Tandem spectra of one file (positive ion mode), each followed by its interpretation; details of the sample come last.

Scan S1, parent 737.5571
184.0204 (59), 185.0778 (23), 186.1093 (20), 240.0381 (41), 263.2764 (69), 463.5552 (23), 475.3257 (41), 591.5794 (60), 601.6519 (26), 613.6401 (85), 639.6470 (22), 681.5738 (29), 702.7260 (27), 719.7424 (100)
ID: Tentative composition C42H78N2O6P+. A better scan would help confirm this. RT = 3737 s

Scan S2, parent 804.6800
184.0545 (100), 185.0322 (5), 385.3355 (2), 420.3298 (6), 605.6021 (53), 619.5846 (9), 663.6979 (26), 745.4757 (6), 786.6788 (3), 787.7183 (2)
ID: Tentative composition C46H95NO7P+. A better scan would help confirm this. Much of the strong signal is not assigned to this ion. RT = 3679 s

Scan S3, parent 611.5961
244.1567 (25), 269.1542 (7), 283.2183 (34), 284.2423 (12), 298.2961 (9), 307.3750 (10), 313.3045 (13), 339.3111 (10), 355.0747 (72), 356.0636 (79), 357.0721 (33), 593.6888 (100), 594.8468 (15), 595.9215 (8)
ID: Tentative composition C39H79O4+. A better scan would help confirm this. Much of the strong signal is not assigned to this ion. RT = 3755 s

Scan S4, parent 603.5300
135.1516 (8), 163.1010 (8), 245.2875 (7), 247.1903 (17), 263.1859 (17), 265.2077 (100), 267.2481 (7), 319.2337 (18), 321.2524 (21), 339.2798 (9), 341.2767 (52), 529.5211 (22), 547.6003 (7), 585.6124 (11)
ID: Tentative composition C39H71O4+. A better scan would help confirm this. Much of the strong signal is not assigned to this ion. RT = 3764 s

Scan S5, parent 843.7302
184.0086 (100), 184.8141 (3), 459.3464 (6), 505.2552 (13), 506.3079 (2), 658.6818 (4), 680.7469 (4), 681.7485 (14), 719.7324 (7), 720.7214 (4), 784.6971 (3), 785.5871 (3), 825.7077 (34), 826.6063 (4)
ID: Tentative composition C49H100N2O6P+. A better scan would help confirm this. RT = 3673 s

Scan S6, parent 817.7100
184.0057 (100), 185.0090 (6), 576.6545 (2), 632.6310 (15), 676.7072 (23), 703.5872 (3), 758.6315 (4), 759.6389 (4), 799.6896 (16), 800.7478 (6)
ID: Tentative composition C47H98N2O6P+. A better scan would help confirm this. RT = 3788 s

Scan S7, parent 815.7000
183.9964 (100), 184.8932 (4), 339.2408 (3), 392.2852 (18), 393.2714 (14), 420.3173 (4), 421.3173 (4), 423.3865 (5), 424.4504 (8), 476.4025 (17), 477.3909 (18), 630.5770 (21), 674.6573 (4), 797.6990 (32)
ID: Tentative composition C47H96N2O6P+. A better scan would help confirm this. RT = 3732 s

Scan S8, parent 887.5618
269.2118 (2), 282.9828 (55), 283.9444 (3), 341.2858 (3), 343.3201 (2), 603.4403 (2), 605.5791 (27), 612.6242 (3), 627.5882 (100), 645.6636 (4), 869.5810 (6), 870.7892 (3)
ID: Ion C45H85NaO13P+, likely [M+Na]+ of C45H85O13P; structure open. Likely class: Glycerophospholipids. A better scan would help confirm this. RT = 3753 s.
Assigned peaks: 627.5882 = C39H79O5+ | 282.9828 = C5H9NaO10P+

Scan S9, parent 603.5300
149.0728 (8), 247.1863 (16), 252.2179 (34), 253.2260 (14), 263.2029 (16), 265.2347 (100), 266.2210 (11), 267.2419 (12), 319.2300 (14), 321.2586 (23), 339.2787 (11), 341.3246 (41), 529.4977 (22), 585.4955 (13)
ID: Tentative composition C39H71O4+. A better scan would help confirm this. RT = 3633 s

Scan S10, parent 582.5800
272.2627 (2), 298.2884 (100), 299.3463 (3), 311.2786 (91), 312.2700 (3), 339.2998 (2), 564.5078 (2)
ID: Composition C37H76NO3+; not identified further. A better scan would help confirm this. RT = 3610 s

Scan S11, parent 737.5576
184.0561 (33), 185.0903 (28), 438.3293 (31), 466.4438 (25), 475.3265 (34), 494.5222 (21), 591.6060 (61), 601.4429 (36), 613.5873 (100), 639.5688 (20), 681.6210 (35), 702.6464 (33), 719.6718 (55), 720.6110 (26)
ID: Tentative composition C42H78N2O6P+. A better scan would help confirm this. RT = 3656 s

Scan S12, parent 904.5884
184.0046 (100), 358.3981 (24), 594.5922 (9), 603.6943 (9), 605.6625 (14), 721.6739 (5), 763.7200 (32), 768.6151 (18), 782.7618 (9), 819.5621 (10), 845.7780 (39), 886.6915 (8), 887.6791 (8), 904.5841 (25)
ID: Tentative composition C47H87NO13P+. RT = 3637 s

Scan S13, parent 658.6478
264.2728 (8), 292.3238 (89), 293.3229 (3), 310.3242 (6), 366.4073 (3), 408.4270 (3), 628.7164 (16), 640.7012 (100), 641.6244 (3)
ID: Tentative composition C44H84NO2+. A better scan would help confirm this. Much of the strong signal is not assigned to this ion. RT = 3608 s

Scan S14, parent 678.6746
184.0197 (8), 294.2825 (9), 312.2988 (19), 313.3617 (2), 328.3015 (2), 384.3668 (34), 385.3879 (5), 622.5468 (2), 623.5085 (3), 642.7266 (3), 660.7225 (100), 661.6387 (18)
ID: Tentative composition C44H88NO3+. A better scan would help confirm this. RT = 3787 s

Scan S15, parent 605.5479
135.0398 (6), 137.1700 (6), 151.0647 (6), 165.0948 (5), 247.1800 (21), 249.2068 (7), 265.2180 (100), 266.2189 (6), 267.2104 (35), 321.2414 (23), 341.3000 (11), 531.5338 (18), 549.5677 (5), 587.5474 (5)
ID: Composition C39H73O4+; not identified further. A better scan would help confirm this. RT = 3731 s

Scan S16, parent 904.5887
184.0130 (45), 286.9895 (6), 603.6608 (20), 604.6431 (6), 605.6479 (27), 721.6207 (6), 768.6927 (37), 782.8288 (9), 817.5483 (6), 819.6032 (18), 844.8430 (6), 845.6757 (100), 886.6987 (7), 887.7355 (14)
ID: Tentative composition C47H87NO13P+. Much of the strong signal is not assigned to this ion. RT = 3704 s

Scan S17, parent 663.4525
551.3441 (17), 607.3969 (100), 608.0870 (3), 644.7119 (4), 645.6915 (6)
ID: Composition C42H64O4P+; not identified further. A better scan would help confirm this. RT = 3666 s

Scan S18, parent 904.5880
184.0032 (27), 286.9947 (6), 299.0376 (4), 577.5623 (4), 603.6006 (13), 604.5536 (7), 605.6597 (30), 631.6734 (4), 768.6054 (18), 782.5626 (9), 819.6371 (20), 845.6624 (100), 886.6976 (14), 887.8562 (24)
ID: Tentative composition C47H87NO13P+. Much of the strong signal is not assigned to this ion. RT = 3769 s

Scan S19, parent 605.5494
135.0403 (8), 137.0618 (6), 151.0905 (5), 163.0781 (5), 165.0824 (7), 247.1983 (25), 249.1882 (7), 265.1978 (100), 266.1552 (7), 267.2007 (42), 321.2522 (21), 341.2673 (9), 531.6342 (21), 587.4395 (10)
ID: Composition C39H73O4+; not identified further. A better scan would help confirm this. RT = 3663 s

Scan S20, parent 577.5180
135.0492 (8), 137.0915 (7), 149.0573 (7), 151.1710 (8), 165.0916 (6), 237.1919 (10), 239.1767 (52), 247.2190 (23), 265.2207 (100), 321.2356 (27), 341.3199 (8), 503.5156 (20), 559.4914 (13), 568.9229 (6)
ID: Composition C37H69O4+; not identified further. A better scan would help confirm this. RT = 3657 s

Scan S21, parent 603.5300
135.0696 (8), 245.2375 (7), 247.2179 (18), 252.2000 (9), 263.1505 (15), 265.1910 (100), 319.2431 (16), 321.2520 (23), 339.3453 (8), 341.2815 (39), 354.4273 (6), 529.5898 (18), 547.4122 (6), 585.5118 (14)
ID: Tentative composition C39H71O4+. A better scan would help confirm this. Much of the strong signal is not assigned to this ion. RT = 3696 s

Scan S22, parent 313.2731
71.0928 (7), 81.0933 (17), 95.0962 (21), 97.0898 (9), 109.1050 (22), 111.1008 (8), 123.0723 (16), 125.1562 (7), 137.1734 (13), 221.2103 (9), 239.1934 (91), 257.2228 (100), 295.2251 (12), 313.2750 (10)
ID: Tentative composition C19H37O3+. A better scan would help confirm this. Much of the strong signal is not assigned to this ion. RT = 3615 s

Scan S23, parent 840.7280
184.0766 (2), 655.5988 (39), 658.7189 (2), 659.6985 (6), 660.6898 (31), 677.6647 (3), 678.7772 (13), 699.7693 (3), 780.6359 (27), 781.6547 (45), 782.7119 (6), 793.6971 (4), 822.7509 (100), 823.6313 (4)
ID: Composition C50H98NO8+; not identified further. A better scan would help confirm this. Much of the strong signal is not assigned to this ion. RT = 3646 s

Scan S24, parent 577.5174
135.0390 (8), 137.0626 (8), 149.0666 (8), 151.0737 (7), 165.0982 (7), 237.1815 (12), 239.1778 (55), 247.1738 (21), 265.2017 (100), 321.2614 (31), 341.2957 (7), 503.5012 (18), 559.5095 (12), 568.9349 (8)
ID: Composition C37H69O4+; not identified further. A better scan would help confirm this. RT = 3721 s

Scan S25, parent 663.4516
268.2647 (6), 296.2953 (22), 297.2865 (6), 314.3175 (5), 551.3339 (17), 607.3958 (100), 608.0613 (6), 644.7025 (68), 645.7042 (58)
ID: Tentative composition C42H64O4P+. Much of the strong signal is not assigned to this ion. RT = 3738 s

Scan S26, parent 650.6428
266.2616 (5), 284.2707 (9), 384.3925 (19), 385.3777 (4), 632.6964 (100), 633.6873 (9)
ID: Tentative composition C42H84NO3+. RT = 3635 s

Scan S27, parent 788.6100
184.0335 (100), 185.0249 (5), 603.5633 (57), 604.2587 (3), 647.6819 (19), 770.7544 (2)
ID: Tentative composition C44H87NO8P+. RT = 3692 s

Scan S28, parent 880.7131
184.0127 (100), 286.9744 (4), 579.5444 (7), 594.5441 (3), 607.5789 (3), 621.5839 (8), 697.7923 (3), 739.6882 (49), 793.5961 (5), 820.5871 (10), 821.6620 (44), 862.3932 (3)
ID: A weak lead: PC O-44:4, C52H98NO7P, [M+H]+. RT = 3645 s.
Assigned peaks: 821.6620 = C49H92NO6P+•

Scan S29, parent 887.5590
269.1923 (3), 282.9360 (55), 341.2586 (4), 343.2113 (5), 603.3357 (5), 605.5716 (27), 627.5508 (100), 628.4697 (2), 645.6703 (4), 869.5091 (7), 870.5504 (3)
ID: A weak lead: PI 38:4, C47H83O13P, [M+H]+. A better scan would help confirm this. RT = 3623 s.
Assigned peaks: 627.5508 = C45H71O+ | 343.2113 = C18H31O6+

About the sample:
Species: Homo sapiens
Instrument: LTQ Orbitrap Velos
Preparation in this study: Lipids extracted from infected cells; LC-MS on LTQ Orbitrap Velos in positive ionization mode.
Run details: method: lipidomics, positive ionization, LTQ Orbitrap Velos; treatment: icSARS-CoV delta ORF6 mutant infection; strain: 2B4; dose: MOI 5; time: 60 h post-infection; material: cells
Dataset: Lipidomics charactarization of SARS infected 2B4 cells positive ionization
